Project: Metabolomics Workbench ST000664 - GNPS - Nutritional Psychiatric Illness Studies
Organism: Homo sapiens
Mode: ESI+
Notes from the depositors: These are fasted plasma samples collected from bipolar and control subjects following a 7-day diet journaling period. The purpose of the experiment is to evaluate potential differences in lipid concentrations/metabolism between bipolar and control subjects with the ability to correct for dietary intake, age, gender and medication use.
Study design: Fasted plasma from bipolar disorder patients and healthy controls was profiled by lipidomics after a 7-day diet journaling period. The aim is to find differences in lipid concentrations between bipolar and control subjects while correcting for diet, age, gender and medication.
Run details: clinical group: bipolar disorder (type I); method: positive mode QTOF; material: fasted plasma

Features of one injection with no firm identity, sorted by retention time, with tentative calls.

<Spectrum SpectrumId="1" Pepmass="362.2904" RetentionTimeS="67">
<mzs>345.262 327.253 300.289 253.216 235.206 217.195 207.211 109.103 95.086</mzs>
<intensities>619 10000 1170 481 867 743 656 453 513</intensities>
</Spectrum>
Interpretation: Tentatively the lipid MG 16:1;O (C19H36O5, [M+NH4]+). Confidence 0.79.
Fragment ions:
  345.262 C19H37O5+
  327.253 C19H35O4+
  300.289 C18H38NO2+
  253.216 C16H29O2+
  235.206 C16H27O+
  217.195 C16H25+
  95.086 C7H11+

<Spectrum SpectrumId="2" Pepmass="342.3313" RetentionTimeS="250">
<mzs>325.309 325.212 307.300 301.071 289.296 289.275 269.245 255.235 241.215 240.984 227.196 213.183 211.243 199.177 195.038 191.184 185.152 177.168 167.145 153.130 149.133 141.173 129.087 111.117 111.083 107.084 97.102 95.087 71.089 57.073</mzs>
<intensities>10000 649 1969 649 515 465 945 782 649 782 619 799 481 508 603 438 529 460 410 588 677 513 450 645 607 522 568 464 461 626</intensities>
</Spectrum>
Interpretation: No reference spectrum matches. No confident formula. Precursor loses NH3 to 325.309. Small ions: 111.117 C8H15+, 97.102 C7H13+.

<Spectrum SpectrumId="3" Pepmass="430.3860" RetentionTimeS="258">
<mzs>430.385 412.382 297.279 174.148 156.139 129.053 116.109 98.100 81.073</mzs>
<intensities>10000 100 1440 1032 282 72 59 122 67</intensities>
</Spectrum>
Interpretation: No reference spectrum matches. Tentative formulas, best first: C25H52NO4+ (66% of fragment height). Under C25H52NO4+: fragment formulas: 412.382 C25H50NO3+, 297.279 C19H37O2+, 174.148 C9H20NO2+, 156.139 C9H18NO+.

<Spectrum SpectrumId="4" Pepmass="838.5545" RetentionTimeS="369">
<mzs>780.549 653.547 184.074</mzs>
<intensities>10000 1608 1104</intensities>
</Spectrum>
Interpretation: Probably PS 40:5, C46H80NO10P, as [M+H]+. Confidence 0.82.
Fragment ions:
  780.549 C44H79NO8P+
  184.074 C5H15NO4P+

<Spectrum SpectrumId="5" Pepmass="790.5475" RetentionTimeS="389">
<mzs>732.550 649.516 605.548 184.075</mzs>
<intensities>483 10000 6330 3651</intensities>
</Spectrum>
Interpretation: Tentative composition C40H82NNaO10P+. This ion alone may not settle the call. Confidence 0.52.
Fragment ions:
  649.516 C36H74O7P+
  184.075 C12H10NO+

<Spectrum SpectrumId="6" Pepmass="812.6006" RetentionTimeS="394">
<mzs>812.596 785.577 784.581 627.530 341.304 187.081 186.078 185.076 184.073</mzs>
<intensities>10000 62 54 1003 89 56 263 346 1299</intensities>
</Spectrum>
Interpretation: Probably PC 38:4, C46H84NO8P, as [M+H]+. The selected precursor is its M+2 isotope peak. Confidence 0.73.

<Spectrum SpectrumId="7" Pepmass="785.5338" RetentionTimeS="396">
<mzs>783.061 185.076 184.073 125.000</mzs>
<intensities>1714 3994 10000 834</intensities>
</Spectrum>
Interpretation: Tentative composition C42H78N2O9P+. Confidence 0.77.
Fragment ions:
  184.073 C5H15NO4P+
  125.000 C2H6O4P+

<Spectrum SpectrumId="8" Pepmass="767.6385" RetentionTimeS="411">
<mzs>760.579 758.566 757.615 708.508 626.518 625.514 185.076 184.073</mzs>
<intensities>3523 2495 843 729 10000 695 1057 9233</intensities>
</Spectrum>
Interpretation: Probably SM 40:2;O2, C45H89N2O6P, as [M+H-H2O]+. Confidence 0.78.
Fragment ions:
  184.073 C5H15NO4P+

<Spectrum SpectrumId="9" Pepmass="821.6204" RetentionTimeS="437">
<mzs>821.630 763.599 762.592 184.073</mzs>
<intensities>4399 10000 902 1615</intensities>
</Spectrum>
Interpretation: Probably PC O-40:6, C48H86NO7P, as [M+H]+. The selected precursor is its M+1 isotope peak. Confidence 0.71.

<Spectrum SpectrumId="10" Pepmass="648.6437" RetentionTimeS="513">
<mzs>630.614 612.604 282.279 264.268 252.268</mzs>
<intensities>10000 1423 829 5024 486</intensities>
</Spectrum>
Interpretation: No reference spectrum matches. Tentative formulas, best first: C46H82N+ (69% of fragment height).

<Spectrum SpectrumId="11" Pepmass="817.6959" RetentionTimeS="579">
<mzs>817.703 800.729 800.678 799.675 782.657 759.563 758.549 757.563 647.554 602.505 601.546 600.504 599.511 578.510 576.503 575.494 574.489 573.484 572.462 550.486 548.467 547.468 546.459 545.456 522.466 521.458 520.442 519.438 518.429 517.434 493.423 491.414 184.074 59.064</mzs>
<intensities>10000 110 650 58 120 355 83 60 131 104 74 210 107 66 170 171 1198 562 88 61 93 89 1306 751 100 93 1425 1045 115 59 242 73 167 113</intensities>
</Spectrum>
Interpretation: Tentative composition C50H93N2O6+. This ion alone may not settle the call. Confidence 0.50.
Fragment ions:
  817.703 C50H93N2O6+ (precursor)
  800.678 C50H90NO6+
  576.503 C36H66NO4+
  573.484 C32H65N2O6+
  550.486 C34H64NO4+
  548.467 C34H62NO4+
  547.468 C30H63N2O6+
  521.458 C33H61O4+
  184.074 C9H12O4+•

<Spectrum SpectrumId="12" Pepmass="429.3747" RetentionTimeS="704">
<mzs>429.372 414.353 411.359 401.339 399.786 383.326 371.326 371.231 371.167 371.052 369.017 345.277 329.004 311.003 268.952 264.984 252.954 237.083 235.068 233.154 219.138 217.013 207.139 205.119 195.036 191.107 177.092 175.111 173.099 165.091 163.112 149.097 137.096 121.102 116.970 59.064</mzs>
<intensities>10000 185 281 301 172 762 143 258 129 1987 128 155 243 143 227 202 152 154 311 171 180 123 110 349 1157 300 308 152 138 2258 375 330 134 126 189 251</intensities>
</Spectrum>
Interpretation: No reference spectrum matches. No confident formula. Small ions: 149.097 C10H13O+, 121.102 C9H13+.

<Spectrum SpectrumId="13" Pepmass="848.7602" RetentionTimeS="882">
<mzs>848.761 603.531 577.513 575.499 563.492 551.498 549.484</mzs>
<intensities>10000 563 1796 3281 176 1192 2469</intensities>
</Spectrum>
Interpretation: Tentative composition C53H100NO6+. The selected precursor is its M+2 isotope peak.

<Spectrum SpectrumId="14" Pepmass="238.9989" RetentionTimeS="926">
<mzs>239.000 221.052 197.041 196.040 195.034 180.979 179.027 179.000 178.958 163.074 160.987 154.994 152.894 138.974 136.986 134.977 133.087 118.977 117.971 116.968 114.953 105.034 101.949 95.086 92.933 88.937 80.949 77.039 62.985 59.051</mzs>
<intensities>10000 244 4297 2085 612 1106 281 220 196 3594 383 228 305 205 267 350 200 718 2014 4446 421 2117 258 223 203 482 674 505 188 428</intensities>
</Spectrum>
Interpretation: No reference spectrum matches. No confident formula.

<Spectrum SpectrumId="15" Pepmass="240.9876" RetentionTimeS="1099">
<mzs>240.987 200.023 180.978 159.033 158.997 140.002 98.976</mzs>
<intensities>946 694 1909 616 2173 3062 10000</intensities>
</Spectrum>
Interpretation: Reads as metal adduct ion. Confidence 0.51.
